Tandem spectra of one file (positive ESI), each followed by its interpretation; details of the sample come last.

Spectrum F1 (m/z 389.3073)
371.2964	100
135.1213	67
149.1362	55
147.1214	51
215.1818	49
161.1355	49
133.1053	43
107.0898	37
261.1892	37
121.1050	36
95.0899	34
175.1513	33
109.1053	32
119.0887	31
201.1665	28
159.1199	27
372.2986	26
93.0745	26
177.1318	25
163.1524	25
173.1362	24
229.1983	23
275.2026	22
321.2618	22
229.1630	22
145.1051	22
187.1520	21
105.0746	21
Ion formula C25H41O3+; adduct and structure open. This scan alone may not settle the call. Much of the strong signal is not assigned to this ion. Observed at 7.0 min.

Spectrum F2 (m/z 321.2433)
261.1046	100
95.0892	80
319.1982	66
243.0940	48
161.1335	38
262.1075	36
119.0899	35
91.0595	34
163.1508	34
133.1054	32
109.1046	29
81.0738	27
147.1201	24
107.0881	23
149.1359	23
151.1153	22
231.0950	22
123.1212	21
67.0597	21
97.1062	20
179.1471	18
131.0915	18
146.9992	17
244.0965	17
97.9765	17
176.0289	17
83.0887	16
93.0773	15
Best ion formula, uncertain: C20H33O3+. This scan alone may not settle the call. Much of the strong signal is not assigned to this ion. Observed at 6.9 min.

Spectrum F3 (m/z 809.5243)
809.5237	100	precursor
737.5038	5	C36H74NaO13+ (loss of C3H4O2)
738.5102	2
131.0747	1
351.2521	1	C19H36NaO4+
Best ion formula, uncertain: C39H78NaO15+. Another ion of the same compound would help confirm this. (p = 0.54). Observed at 6.6 min.

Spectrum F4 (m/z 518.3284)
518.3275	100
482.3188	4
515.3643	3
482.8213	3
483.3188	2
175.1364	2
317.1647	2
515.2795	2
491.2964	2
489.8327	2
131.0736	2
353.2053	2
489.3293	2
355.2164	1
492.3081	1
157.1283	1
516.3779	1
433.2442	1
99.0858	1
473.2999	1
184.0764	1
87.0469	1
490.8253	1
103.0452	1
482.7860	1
Best ion formula, uncertain: C26H49NO7P+. This scan alone may not settle the call. Observed at 7.1 min.

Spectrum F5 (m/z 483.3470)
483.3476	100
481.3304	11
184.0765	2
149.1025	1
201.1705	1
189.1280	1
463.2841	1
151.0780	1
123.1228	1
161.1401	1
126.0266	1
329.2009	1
Best ion formula, uncertain: C29H48NaO4+. Observed at 6.7 min.

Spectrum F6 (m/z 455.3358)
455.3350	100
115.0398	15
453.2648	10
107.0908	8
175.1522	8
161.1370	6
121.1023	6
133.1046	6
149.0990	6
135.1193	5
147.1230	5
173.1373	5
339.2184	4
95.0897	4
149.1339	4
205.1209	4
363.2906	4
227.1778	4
Ion formula C24H48NaO6+; adduct and structure open. This scan alone may not settle the call. Observed at 7.3 min.

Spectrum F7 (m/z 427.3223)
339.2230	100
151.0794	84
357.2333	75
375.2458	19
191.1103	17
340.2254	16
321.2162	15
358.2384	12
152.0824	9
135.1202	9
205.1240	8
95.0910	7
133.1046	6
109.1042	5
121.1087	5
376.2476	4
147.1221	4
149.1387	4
Best ion formula, uncertain: C28H43O3+. Much of the strong signal is not assigned to this ion. Observed at 7.2 min.

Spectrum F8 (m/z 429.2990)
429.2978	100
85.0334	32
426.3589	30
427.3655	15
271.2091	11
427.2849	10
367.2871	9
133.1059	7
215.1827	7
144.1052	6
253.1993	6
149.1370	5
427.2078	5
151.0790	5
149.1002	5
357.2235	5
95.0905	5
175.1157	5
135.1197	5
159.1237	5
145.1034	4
Best ion formula, uncertain: C25H42NaO4+. This scan alone may not settle the call. Observed at 7.0 min.

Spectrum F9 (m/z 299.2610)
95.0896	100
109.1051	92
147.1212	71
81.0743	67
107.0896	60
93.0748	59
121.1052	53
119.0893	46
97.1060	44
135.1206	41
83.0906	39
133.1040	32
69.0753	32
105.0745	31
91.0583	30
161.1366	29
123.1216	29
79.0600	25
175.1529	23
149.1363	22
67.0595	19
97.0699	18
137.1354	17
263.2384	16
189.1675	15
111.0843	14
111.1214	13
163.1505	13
Ion formula C18H35O3+; adduct and structure open. This scan alone may not settle the call. Much of the strong signal is not assigned to this ion. Observed at 6.7 min.

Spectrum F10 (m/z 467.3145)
467.3150	100	precursor
317.2475	13	C19H34NaO2+ (loss of C9H10O2)
318.2519	3
465.3018	3
151.0779	2
339.2225	2
194.1283	1
152.0821	1
465.2235	1
464.3037	1
375.2445	1
159.1190	1
133.1077	1
429.2982	1	C25H42NaO4+ (loss of C3H2)
Best ion formula, uncertain: C28H44NaO4+. This scan alone may not settle the call. (p = 0.73). Observed at 7.2 min.

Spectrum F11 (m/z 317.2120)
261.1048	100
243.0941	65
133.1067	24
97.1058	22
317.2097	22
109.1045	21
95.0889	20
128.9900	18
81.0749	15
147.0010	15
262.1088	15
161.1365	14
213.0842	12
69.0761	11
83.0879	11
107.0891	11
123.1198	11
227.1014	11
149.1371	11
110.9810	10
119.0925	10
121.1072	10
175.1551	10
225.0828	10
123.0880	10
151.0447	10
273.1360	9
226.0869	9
Best ion formula, uncertain: C20H29O3+. This scan alone may not settle the call. Much of the strong signal is not assigned to this ion. Observed at 6.9 min.

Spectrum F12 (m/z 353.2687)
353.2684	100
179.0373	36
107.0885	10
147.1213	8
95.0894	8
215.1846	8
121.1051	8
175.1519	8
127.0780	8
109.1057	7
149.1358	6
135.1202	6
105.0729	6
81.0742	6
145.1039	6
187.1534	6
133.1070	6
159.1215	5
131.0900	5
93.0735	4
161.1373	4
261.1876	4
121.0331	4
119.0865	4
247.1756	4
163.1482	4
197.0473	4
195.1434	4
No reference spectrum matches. No confident formula. Observed at 6.4 min.

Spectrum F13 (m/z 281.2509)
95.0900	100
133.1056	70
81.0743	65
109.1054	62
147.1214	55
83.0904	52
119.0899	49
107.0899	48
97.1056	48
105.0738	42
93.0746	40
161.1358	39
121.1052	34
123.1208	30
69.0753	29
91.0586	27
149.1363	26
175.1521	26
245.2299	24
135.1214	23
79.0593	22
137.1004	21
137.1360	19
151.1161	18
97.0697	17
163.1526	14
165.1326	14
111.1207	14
Ion formula C18H33O2+; adduct and structure open. Much of the strong signal is not assigned to this ion. Observed at 6.8 min.

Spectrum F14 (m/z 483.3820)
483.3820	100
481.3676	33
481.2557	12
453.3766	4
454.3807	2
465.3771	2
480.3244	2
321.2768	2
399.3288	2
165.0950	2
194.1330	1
Best ion formula, uncertain: C30H52NaO3+. This scan alone may not settle the call. Observed at 8.1 min.

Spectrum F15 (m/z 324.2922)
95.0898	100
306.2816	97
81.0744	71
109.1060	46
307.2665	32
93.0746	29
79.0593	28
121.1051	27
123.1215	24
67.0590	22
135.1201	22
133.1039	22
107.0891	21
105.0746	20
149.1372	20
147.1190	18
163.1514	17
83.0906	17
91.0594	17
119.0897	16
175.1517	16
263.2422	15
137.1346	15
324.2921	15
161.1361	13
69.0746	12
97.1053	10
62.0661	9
Best ion formula, uncertain: C20H38NO2+. This scan alone may not settle the call. Much of the strong signal is not assigned to this ion. Observed at 7.2 min.

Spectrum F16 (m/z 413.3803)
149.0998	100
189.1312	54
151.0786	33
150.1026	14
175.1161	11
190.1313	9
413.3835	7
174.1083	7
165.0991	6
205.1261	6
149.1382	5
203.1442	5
Best ion formula, uncertain: C29H49O+. This scan alone may not settle the call. Much of the strong signal is not assigned to this ion. Observed at 8.0 min.

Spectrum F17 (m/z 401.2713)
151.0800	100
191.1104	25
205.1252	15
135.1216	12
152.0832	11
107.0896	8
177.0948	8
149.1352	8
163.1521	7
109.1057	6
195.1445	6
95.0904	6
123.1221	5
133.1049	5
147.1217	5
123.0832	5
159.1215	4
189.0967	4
Best ion formula, uncertain: C25H37O4+. This scan alone may not settle the call. Much of the strong signal is not assigned to this ion. Observed at 7.1 min.

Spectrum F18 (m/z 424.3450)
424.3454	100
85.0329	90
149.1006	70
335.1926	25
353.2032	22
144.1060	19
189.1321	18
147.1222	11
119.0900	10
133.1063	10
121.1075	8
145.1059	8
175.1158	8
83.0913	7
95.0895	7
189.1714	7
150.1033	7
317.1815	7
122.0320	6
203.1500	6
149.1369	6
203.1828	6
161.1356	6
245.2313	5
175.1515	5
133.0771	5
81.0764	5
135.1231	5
Best ion formula, uncertain: C25H46NO4+. This scan alone may not settle the call. Much of the strong signal is not assigned to this ion. Observed at 6.7 min.

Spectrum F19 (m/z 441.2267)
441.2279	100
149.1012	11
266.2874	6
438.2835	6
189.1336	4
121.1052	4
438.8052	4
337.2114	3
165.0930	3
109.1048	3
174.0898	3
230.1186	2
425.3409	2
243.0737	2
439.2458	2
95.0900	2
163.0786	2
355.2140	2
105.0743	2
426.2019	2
Best ion formula, uncertain: C24H34NaO6+. This scan alone may not settle the call. Observed at 6.9 min.

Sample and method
Organism: Mus musculus
Mass spectrometer: impact
Study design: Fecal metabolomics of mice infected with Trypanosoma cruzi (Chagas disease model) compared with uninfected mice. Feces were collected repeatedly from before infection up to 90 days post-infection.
Run details: infection phase: post; treatment: Trypanosoma cruzi infection (CL+Luc); method: LC-MS C18 positive ESI, maXis Impact; health: Chagas disease (infected); extract: 50% methanol; latitude and longitude as deposited: 32.84 N, 117.26 W; time: day 21 post-infection; material: feces
MassIVE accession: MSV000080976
